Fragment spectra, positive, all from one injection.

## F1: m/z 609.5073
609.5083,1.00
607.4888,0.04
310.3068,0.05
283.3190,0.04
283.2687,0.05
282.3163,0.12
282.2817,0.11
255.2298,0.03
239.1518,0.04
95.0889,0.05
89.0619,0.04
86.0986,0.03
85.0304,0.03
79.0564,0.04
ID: No confident match or formula. Eluted at 390 s.

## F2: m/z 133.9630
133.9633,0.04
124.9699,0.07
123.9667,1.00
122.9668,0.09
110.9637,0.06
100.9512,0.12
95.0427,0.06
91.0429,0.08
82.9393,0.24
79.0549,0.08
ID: Reads as inorganic or metal-containing ion. (p = 0.80). Eluted at 390 s.

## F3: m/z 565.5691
565.5744,0.07 [C36H73N2O2+ (precursor)]
563.4730,0.04
327.3385,0.08 [C20H43N2O+]
311.3142,0.18
310.3125,1.00 [C20H40NO+]
309.3291,0.11 [C20H41N2+]
299.3084,0.07 [C18H39N2O+]
283.2847,0.17
282.2814,0.96 [C18H36NO+]
281.2943,0.09 [C18H37N2+]
264.2734,0.09
209.1216,0.03
195.1201,0.04
89.0621,0.06
ID: [M+H]+ of C36H72N2O2; probably N-[2-(hexadecanoylamino)ethyl]octadecanamide, CCCCCCCCCCCCCCCCCC(=O)NCCNC(=O)CCCCCCCCCCCCCCC or a near isomer. (p = 0.72). Eluted at 391 s.
Possible structures for C36H72N2O2 [M+H]+ (probability): N-[2-(hexadecanoylamino)ethyl]octadecanamide, CCCCCCCCCCCCCCCCCC(=O)NCCNC(=O)CCCCCCCCCCCCCCC: 0.72; something else: 0.28

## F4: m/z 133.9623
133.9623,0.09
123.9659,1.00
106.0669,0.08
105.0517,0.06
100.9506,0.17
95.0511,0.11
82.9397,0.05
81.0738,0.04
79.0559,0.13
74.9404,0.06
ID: Reads as inorganic or metal-containing ion. (p = 0.80). Eluted at 394 s.

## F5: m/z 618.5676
311.2948,0.05 [C20H39O2+]
284.2719,0.16
283.2639,1.00 [C18H35O2+]
282.3235,0.05
270.2526,0.07
269.2495,0.30 [C17H33O2+]
256.2434,0.06
255.2353,0.21 [C16H31O2+]
107.0849,0.05 [C8H11+]
97.0689,0.09
95.0889,0.16
89.0625,0.06
85.1057,0.07
81.0736,0.08
ID: Best ion formula, uncertain: C36H76NO6+. (p = 0.57). Eluted at 400 s.

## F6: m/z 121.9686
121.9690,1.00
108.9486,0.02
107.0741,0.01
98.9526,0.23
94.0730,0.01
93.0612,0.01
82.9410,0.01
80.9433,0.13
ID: Reads as inorganic or metal-containing ion. (p = 0.80). Eluted at 401 s.

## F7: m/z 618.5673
284.2685,0.13
283.2651,1.00 [C18H35O2+]
282.3191,0.06 [C19H40N+]
270.2536,0.09
269.2514,0.29
256.2366,0.08
255.2328,0.28 [C16H31O2+]
254.2829,0.06 [C17H36N+]
239.1566,0.05
95.0901,0.05
89.0653,0.05
85.1055,0.09
83.0904,0.07
81.0723,0.06
ID: Likely formula C36H72O6 ([M+NH4]+, ion C36H76NO6+). (p = 0.73). Eluted at 401 s.
Possible structures for C36H72O6 [M+NH4]+ (probability): 2-[2-[2-(2-dodecoxyethoxy)ethoxy]ethoxy]ethyl hexadecanoate, CCCCCCCCCCCCCCCC(=O)OCCOCCOCCOCCOCCCCCCCCCCCC: 0.26; CCCCCCCCCCCCCCCCCCCCCCCCCCCC(=O)OCCOCCOCCOCCO (in silico): 0.09; something else: 0.65

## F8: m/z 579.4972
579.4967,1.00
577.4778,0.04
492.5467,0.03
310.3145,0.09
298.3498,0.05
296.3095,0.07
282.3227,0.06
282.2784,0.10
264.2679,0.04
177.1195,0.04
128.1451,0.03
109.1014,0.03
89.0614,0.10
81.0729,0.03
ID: Unassigned. Eluted at 402 s.

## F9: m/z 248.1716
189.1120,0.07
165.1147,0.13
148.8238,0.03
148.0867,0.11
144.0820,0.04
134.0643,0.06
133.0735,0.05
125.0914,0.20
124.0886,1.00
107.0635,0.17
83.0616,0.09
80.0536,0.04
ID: Best ion formula, uncertain: C12H19N6+. What was isolated is the M+1 isotope of that ion. (p = 0.88). Eluted at 403 s.

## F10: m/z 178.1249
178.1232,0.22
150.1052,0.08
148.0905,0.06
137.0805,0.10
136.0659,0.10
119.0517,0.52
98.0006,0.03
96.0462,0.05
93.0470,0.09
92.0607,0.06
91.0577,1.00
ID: Mass differences fit C3H9N to 119.0517. Tentative formulas, best first: C8H20NOS+ 0.28. Eluted at 403 s.

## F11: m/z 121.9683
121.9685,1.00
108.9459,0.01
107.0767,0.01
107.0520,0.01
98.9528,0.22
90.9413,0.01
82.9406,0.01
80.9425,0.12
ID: Reads as inorganic or metal-containing ion. (p = 0.80). Eluted at 403 s.

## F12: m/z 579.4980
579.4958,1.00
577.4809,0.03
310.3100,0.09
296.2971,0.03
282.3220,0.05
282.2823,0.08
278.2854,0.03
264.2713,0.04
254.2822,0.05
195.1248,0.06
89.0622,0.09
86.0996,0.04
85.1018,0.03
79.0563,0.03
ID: Unassigned. Eluted at 405 s.

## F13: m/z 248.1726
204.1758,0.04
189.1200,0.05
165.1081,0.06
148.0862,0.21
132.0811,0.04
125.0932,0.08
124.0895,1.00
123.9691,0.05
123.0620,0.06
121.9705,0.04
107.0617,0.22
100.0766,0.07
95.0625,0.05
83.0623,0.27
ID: Best ion formula, uncertain: C12H19N6+. What was isolated is the M+1 isotope of that ion. Eluted at 405 s.

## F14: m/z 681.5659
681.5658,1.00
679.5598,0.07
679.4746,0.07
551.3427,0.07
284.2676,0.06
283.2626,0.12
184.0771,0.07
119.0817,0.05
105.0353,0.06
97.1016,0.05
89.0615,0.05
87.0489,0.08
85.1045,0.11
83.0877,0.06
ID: No annotation. Eluted at 407 s.

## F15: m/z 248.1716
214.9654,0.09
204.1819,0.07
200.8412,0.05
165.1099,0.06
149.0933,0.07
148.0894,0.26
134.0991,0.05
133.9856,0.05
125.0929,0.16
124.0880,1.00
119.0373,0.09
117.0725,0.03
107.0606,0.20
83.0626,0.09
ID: The ion is C12H19N6+. What was isolated is the M+1 isotope of that ion. (p = 0.94). Eluted at 410 s.

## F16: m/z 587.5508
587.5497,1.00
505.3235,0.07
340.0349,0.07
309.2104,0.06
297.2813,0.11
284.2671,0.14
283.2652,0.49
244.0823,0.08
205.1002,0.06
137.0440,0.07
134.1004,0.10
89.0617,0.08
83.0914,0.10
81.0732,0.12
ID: The ion is C36H72N2NaO2+. This ion alone may not settle the call. Eluted at 411 s.

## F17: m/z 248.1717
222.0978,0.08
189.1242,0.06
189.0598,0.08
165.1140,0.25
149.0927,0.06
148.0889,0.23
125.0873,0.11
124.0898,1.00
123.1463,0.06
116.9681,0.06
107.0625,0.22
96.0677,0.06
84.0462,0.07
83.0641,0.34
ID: Best ion formula, uncertain: C12H19N6+. What was isolated is the M+1 isotope of that ion. Eluted at 411 s.

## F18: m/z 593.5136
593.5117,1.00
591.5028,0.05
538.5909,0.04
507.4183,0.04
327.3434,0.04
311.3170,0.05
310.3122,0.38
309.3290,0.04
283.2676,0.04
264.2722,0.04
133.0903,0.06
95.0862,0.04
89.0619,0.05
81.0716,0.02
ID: Unknown. Eluted at 414 s.

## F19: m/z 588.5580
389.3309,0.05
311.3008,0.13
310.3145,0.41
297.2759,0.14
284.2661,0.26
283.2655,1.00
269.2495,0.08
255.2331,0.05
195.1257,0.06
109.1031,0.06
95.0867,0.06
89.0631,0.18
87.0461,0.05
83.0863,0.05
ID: Tentative formulas, best first: C35H74NO5+ 0.43. Eluted at 416 s.

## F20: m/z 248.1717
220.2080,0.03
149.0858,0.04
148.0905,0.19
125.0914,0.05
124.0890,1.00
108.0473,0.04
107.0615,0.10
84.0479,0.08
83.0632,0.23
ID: Best ion formula, uncertain: C12H19N6+. What was isolated is the M+1 isotope of that ion. (p = 0.77). Eluted at 418 s.

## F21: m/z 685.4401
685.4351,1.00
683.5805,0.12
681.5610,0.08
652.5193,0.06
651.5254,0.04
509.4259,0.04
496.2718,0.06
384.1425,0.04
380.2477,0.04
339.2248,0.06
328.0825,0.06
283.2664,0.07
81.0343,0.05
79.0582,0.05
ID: Best ion formula, uncertain: C42H63NaO4P+. A better scan would help confirm this. Eluted at 421 s.

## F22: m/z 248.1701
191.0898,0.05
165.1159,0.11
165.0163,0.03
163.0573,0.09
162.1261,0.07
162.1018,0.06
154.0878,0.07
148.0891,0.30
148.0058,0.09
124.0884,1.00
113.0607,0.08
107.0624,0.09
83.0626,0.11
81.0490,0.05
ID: Best ion formula, uncertain: C12H19N6+. What was isolated is the M+1 isotope of that ion. (p = 0.59). Eluted at 421 s.

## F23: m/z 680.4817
678.5776,0.56
677.5637,0.60
663.4535,0.41 [C42H64O4P+ (loss of NH3)]
551.3344,0.55 [C34H48O4P+]
496.2712,0.64
495.2625,0.88 [C30H40O4P+]
439.2030,0.87 [C26H32O4P+]
384.1452,0.79
383.1356,0.59
327.0801,1.00
311.2859,0.27
283.2636,0.55
147.1197,0.32
91.0563,0.41 [C7H7+]
ID: Best ion formula, uncertain: C42H67NO4P+. (p = 0.55). Eluted at 422 s.

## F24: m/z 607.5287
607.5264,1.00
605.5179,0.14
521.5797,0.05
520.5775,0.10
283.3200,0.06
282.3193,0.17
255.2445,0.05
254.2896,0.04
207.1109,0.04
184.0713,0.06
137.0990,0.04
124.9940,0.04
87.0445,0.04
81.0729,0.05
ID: No confident match or formula. Eluted at 424 s.

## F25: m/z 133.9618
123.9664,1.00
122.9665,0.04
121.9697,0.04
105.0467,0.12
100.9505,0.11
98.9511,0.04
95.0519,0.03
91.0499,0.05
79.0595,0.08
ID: Reads as inorganic or metal-containing ion. (p = 0.80). Eluted at 425 s.

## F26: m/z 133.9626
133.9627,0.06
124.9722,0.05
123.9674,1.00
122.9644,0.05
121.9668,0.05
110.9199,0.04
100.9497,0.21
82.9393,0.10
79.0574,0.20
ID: Reads as inorganic or metal-containing ion. (p = 0.80). Eluted at 426 s.

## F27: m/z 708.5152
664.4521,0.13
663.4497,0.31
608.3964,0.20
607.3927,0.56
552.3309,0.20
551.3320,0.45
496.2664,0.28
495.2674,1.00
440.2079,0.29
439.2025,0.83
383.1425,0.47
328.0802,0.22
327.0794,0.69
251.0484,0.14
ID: Tentative formulas, best first: C37H75NO9P+ 0.16. Eluted at 428 s.

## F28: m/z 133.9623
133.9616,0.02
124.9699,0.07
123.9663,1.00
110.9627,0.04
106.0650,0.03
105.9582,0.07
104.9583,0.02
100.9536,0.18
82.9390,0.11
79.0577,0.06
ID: Reads as inorganic or metal-containing ion. (p = 0.80). Eluted at 429 s.

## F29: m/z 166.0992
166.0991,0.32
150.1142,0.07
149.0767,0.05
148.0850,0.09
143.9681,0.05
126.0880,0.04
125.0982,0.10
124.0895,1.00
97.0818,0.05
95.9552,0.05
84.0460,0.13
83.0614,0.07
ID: Best ion formula, uncertain: C8H12N3O+. A better scan would help confirm this. Eluted at 429 s.

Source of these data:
Listed for the study as a whole: Mus musculus, Leishmania major
Mass spectrometer: maXis
Preparation in this study: Tissue homogenized with a bead in 50% methanol (aqueous), then 3:1 dichloromethane:methanol (organic). Kinetex C8 column, water/acetonitrile with 0.1% formic acid, maXis Impact HD QTOF, positive mode, data-dependent MS/MS.
Study: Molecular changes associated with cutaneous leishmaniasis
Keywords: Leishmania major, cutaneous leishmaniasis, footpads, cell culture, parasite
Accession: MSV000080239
